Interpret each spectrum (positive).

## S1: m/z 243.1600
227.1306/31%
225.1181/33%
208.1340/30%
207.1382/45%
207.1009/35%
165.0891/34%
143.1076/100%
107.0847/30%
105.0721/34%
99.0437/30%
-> Tentative composition C13H23O4+. Much of the strong signal is not assigned to this ion. Observed at 177 s.

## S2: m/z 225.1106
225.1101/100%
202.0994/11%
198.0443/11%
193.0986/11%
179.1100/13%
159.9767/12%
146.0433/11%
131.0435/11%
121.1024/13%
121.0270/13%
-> Ion formula C10H18NaO4+; adduct and structure open. This ion alone may not settle the call. Observed at 216 s.

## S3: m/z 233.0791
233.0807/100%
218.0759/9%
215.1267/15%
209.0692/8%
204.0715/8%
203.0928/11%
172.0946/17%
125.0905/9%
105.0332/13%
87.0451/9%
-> Tentative composition C11H14NaO4+. This ion alone may not settle the call. Observed at 197 s.

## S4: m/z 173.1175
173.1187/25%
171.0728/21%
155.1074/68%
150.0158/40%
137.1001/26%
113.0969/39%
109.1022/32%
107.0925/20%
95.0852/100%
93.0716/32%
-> C9H17O3+; most likely C9H16O3 as [M+H]+. No structure assigned. Observed at 222 s.

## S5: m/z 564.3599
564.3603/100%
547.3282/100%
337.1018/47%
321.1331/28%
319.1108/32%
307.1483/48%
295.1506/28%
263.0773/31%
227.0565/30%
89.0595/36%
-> Tentative composition C24H54NO13+. A better scan would help confirm this. Observed at 177 s.

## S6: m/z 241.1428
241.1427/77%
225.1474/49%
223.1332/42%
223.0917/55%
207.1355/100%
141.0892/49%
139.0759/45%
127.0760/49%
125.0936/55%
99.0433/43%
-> Tentative composition C13H21O4+. A better scan would help confirm this. Much of the strong signal is not assigned to this ion. Observed at 161 s.

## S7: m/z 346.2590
346.2596/100% [C18H36NO5+ precursor]
328.2500/9% [C18H34NO4+ loss of H2O]
232.1526/10% [C11H22NO4+ loss of C7H14O]
211.1344/10%
202.1438/8% [C10H20NO3+ loss of C8H16O2]
160.1346/12% [C8H18NO2+ loss of C10H18O3]
155.1068/11% [C9H15O2+ loss of C9H21NO3]
142.1233/10% [C8H16NO+]
137.0971/6% [C9H13O+]
125.0949/7% [C8H13O+]
-> Tentative composition C18H36NO5+. Observed at 218 s.

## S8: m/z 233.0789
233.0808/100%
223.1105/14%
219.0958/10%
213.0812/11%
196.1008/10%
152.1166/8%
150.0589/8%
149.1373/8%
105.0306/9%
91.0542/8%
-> Tentative composition C11H14NaO4+. This ion alone may not settle the call. Observed at 193 s.

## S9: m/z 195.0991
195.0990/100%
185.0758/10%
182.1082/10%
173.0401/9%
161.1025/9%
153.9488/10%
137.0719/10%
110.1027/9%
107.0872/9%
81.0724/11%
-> Ion formula C9H16NaO3+; adduct and structure open. This ion alone may not settle the call. Observed at 208 s.

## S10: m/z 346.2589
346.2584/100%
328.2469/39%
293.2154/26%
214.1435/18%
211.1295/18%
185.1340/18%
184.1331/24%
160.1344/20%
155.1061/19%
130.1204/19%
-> Tentative composition C18H36NO5+. A better scan would help confirm this. Observed at 214 s.

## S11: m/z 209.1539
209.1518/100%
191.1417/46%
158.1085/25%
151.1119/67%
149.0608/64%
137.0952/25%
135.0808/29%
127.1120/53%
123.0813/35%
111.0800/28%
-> Ion formula C13H21O2+; adduct and structure open. Observed at 183 s.

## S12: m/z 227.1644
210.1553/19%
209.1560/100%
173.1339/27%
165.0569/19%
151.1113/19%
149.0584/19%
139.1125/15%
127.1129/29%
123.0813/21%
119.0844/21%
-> Ion formula C13H23O3+; adduct and structure open. Observed at 170 s.

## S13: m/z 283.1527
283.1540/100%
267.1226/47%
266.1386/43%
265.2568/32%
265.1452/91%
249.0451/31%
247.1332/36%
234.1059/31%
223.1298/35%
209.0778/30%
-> Tentative composition C15H23O5+. A better scan would help confirm this. Much of the strong signal is not assigned to this ion. Observed at 210 s.

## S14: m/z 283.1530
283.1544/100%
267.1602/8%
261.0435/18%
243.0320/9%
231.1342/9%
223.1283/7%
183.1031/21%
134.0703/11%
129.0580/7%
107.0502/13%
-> Tentative composition C15H23O5+. A better scan would help confirm this. Observed at 193 s.

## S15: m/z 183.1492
183.1519/48%
169.0673/9%
165.0943/9%
164.0435/9%
160.0573/14%
159.0728/9%
157.1392/14%
156.1380/100% [C9H18NO+ loss of HCN]
147.1177/16%
141.9779/12%
-> C10H19N2O+; most likely C10H18N2O as [M+H]+. No structure assigned. A better scan would help confirm this. Observed at 200 s.

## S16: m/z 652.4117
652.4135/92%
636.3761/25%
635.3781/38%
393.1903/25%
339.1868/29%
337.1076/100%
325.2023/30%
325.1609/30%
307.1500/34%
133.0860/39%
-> Tentative composition C28H62NO15+. A better scan would help confirm this. Observed at 186 s.

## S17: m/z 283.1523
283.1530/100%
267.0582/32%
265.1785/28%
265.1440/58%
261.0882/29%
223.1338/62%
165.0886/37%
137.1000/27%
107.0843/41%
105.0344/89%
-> Tentative composition C15H23O5+. A better scan would help confirm this. Much of the strong signal is not assigned to this ion. Observed at 205 s.

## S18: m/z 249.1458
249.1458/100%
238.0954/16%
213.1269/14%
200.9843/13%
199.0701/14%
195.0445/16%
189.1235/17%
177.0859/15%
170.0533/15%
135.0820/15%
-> Tentative composition C10H21N2O5+. This ion alone may not settle the call. Observed at 208 s.

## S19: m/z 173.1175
173.1185/55% [C9H17O3+ precursor]
155.1075/91% [C9H15O2+ loss of H2O]
150.0127/17%
137.0984/43%
119.0861/22% [C9H11+ loss of 3 H2O]
114.0938/15%
112.0516/13%
109.1003/100% [C8H13+ loss of CH2O2 + H2O]
105.0321/26%
93.0706/14% [C7H9+ loss of C2H8O3]
-> C9H17O3+; most likely C9H16O3 as [M+H]+. No structure assigned. Observed at 204 s.
Structure candidates for C9H16O3 [M+H]+, most likely first: Hexacyclonate, O=C(O)CC1(CO)CCCCC1 (0.06) | 4-(2-hydroxypropan-2-yl)-6-methyloxan-2-one, CC1CC(C(C)(C)O)CC(=O)O1 (0.04) | CCCCC1C(=O)OC(C)C1O (0.04) | 5-(2-hydroxyethyl)-3,3,5-trimethyloxolan-2-one, CC1(CCO)CC(C)(C)C(=O)O1 (0.03) | something else (0.83)

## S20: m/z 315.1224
297.1698/7%
279.1380/15%
227.0988/7%
212.0802/7%
199.0827/7%
183.0999/7%
150.0650/11%
149.0607/100% [C9H9O2+ loss of C9H10O3]
109.0623/8%
105.0331/28% [C7H5O+]
-> Tentatively Diethylene glycol dibenzoate, O=C(OCCOCCOC(=O)c1ccccc1)c1ccccc1 (C18H18O5, [M+H]+). Observed at 211 s.
Structure candidates for C18H18O5 [M+H]+, most likely first: Diethylene glycol dibenzoate, O=C(OCCOCCOC(=O)c1ccccc1)c1ccccc1 (0.54) | something else (0.46)

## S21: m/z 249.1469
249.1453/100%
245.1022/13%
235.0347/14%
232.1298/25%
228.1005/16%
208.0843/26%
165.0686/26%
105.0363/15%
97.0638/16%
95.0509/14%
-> Tentative composition C13H22NaO3+. This ion alone may not settle the call. Much of the strong signal is not assigned to this ion. Observed at 209 s.

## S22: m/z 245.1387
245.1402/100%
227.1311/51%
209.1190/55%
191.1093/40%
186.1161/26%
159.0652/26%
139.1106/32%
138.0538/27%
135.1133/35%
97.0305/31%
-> Tentative composition C12H21O5+. A better scan would help confirm this. Much of the strong signal is not assigned to this ion. Observed at 198 s.

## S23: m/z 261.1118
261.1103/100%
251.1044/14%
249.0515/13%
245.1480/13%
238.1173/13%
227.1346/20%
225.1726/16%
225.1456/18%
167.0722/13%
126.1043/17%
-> Ion formula C13H18NaO4+; adduct and structure open. This ion alone may not settle the call. Much of the strong signal is not assigned to this ion. Observed at 211 s.

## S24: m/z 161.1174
159.0653/9%
144.1101/12%
143.1064/67% [C8H15O2+ loss of H2O]
139.9854/10%
126.0983/28%
125.0968/77% [C8H13O+ loss of 2 H2O]
107.0857/26% [C8H11+ loss of 3 H2O]
97.1011/100% [C7H13+ loss of CH2O2 + H2O]
83.0849/28% [C6H11+ loss of C2H6O3]
79.0520/16%
-> C8H17O3+; most likely C8H16O3 as [M+H]+. No structure assigned. A better scan would help confirm this. Observed at 168 s.

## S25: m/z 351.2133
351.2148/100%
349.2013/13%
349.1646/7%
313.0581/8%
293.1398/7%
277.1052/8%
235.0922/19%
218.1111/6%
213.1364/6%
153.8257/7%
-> Tentative composition C18H32NaO5+. This ion alone may not settle the call. Observed at 209 s.

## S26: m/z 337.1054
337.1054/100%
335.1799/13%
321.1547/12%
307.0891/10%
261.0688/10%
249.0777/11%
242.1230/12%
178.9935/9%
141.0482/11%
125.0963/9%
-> Tentative composition C18H18NaO5+. A better scan would help confirm this. Observed at 193 s.

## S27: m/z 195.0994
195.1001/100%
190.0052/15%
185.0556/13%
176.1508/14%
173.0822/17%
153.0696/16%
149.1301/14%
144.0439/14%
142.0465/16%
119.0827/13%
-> Ion formula C9H16NaO3+; adduct and structure open. This ion alone may not settle the call. Much of the strong signal is not assigned to this ion. Observed at 205 s.

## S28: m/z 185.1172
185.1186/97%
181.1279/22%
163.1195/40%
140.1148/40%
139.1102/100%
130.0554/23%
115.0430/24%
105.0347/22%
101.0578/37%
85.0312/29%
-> Ion formula C10H17O3+; adduct and structure open. Much of the strong signal is not assigned to this ion. Observed at 178 s.

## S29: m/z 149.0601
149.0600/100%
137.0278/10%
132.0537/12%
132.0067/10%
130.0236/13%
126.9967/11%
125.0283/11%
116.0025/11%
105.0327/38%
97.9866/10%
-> Tentative composition C9H9O2+. Observed at 176 s.

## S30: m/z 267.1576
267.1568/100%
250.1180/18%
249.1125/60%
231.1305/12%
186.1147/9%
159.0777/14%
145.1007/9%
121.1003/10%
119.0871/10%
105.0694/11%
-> Neutral losses: C6H10O4 to 121.1003. No confident formula. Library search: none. Observed at 162 s.

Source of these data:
Species: Homo sapiens
Instrument: maXis (Bruker Daltonics maXis series)
Preparation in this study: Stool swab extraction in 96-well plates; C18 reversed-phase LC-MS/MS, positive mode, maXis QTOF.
This injection: material: human stool
Project: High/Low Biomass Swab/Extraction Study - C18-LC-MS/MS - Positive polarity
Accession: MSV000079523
